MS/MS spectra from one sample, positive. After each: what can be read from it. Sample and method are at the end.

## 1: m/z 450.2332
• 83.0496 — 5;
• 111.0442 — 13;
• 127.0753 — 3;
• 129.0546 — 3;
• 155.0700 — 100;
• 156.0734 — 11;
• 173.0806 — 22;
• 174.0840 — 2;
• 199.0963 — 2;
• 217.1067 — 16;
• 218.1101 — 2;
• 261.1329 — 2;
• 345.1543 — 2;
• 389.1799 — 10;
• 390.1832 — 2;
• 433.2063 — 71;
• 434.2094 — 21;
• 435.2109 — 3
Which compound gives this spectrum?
Likely 1,4,7,14,17,20-hexaoxacyclohexacosane-8,13,21,26-tetrone, O=C1CCCCC(=O)OCCOCCOC(=O)CCCCC(=O)OCCOCCO1 (C20H32O10, [M+NH4]+). Estimated probability 0.74. Retention time: 5.1 min.
Candidates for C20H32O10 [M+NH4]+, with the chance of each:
- 1,4,7,14,17,20-hexaoxacyclohexacosane-8,13,21,26-tetrone, O=C1CCCCC(=O)OCCOCCOC(=O)CCCCC(=O)OCCOCCO1, p=0.74
- other, p=0.26
Assigned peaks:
- m/z 83.0496 C5H7O+
- m/z 111.0442 C6H7O2+
- m/z 173.0806 C8H13O4+
- m/z 217.1067 C10H17O5+
- m/z 389.1799 C18H29O9+ (C2H7NO lost)
- m/z 433.2063 C20H33O10+ (NH3 lost)

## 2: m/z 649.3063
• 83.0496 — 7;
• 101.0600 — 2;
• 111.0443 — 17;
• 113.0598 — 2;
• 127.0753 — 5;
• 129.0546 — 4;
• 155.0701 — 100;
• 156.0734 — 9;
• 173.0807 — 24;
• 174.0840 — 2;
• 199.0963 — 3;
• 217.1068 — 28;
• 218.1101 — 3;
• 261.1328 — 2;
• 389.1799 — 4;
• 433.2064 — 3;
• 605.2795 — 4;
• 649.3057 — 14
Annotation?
Best ion formula, uncertain: C30H49O15+. Estimated probability 0.66. Retention time: 5.1 min.
Candidates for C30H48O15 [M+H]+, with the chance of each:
- O=C1CCCCC(=O)OCCOCCOC(=O)CCCCC(=O)OCCOCCOC(=O)CCCCC(=O)OCCOCCO1 (in silico), p=0.22
- other, p=0.78
Assigned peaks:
- m/z 83.0496 C5H7O+
- m/z 111.0443 C6H7O2+
- m/z 127.0753 C7H11O2+
- m/z 173.0807 C8H13O4+
- m/z 217.1068 C10H17O5+
- m/z 649.3057 precursor

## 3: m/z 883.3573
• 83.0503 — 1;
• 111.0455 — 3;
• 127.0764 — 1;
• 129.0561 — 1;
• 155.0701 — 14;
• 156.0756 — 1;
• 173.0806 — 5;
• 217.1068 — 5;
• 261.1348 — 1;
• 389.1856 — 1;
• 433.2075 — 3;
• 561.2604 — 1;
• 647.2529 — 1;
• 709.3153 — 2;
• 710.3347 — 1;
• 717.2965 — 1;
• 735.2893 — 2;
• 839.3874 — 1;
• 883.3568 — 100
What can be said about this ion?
By mass alone: 111.0455 C6H7O2+, 83.0503 C5H7O+. No confident formula. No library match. Retention time: 5.1 min.

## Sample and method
Organism: Homo sapiens
MS platform: Q Exactive
Preparation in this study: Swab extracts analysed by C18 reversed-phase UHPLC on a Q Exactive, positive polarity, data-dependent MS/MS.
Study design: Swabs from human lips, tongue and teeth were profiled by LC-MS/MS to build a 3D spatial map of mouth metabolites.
Method: C18 RP-UHPLC, Q Exactive, positive mode
Material: mouth swab
Title: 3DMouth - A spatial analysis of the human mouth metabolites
Tags: Human, Swab, Mouth, Teeth
